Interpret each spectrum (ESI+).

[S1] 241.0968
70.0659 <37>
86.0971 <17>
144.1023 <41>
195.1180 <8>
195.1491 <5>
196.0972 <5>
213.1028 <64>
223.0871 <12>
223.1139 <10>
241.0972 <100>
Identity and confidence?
Best ion formula, uncertain: C14H13N2O2+. (p = 0.84). Elutes at 8.1 min.
Peak formulas, by exact mass: m/z 241.0972 C14H13N2O2+ precursor; m/z 223.0871 C14H11N2O+ loss of H2O; m/z 213.1028 C13H13N2O+ loss of CO; m/z 70.0659 C4H8N+

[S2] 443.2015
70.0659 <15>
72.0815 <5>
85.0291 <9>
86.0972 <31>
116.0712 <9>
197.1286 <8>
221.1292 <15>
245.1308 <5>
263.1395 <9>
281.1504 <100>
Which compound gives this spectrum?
Best ion formula, uncertain: C20H31N2O9+. (p = 0.56). Elutes at 8.1 min.
Peak formulas, by exact mass: m/z 281.1504 C14H21N2O4+; m/z 263.1395 C14H19N2O3+; m/z 221.1292 C12H17N2O2+; m/z 197.1286 C10H17N2O2+; m/z 116.0712 C5H10NO2+; m/z 86.0972 C5H12N+; m/z 85.0291 C4H5O2+; m/z 72.0815 C4H10N+; m/z 70.0659 C4H8N+

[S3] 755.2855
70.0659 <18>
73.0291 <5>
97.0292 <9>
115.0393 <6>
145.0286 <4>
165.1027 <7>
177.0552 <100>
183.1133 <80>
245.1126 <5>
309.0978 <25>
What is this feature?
Fragments with one fitting formula: 165.1027 C9H13N2O+, 115.0393 C5H7O3+, 97.0292 C5H5O2+, 70.0659 C4H8N+. Tentative formulas, best first: C34H47N2O17+, score 0.12. Elutes at 8.1 min.

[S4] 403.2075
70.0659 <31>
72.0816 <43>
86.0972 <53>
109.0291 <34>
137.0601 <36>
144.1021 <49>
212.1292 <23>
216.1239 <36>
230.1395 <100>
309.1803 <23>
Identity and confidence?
Tentative formulas, best first: C18H31N2O8+, score 0.51. Assuming C18H31N2O8+: peaks explained: 230.1395 C11H20NO4+, 216.1239 C10H18NO4+, 212.1292 C11H18NO3+, 144.1021 C7H14NO2+, 137.0601 C8H9O2+, 109.0291 C6H5O2+, 86.0972 C5H12N+, 72.0816 C4H10N+, 70.0659 C4H8N+. Elutes at 8.1 min.

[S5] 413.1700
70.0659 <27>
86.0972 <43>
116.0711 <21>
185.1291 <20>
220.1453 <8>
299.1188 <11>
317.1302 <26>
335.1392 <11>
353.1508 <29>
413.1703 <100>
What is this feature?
Best ion formula, uncertain: C22H25N2O6+. This ion alone may not settle the call. (p = 0.67). Elutes at 8.1 min.
Peak formulas, by exact mass: m/z 413.1703 C22H25N2O6+ precursor; m/z 353.1508 C20H21N2O4+ loss of C2H4O2; m/z 317.1302 C20H17N2O2+ loss of C2H8O4; m/z 299.1188 C20H15N2O+; m/z 185.1291 C9H17N2O2+; m/z 116.0711 C5H10NO2+; m/z 86.0972 C5H12N+; m/z 70.0659 C4H8N+

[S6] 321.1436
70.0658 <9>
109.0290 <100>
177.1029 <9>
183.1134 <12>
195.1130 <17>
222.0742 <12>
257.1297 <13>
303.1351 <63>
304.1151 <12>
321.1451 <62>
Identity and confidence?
Ion formula C16H21N2O5+; adduct and structure open. This scan alone may not settle the call. (p = 0.95). Elutes at 8.2 min.
Peak formulas, by exact mass: m/z 321.1451 C16H21N2O5+ precursor; m/z 303.1351 C16H19N2O4+ loss of H2O; m/z 257.1297 C15H17N2O2+ loss of CH2O2 + H2O; m/z 195.1130 C10H15N2O2+; m/z 183.1134 C9H15N2O2+; m/z 177.1029 C10H13N2O+; m/z 109.0290 C6H5O2+; m/z 70.0658 C4H8N+

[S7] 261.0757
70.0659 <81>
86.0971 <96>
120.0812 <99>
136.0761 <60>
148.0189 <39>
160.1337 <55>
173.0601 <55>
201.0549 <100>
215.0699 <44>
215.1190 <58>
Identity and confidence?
Losses from the precursor: C2H4O2 to 201.0549. Fragments with one fitting formula: 86.0971 C5H12N+, 70.0659 C4H8N+. Elutes at 8.2 min.

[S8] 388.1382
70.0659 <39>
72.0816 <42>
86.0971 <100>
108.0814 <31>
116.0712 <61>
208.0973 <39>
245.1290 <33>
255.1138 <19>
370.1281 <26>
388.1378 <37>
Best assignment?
Fragments with one fitting formula: 116.0712 C5H10NO2+, 108.0814 C7H10N+, 86.0971 C5H12N+, 72.0816 C4H10N+, 70.0659 C4H8N+. Elutes at 8.2 min.

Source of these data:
Source given for the study: cereal vinegar sediment (food)
Mass spectrometer: Q Exactive HF-X
Preparation in this study: 100 mg sediment extracted with 80% methanol containing 2-chlorophenylalanine, bead grinding, ultrasonication, centrifugation, 0.22 um filtration. Vanquish UHPLC, HSS T3 column, Q Exactive HF-X, positive mode, DDA HCD.
Method: positive mode, HSS T3, Q Exactive HF-X
Extract: 80% methanol
Material: cereal vinegar sediment
Study: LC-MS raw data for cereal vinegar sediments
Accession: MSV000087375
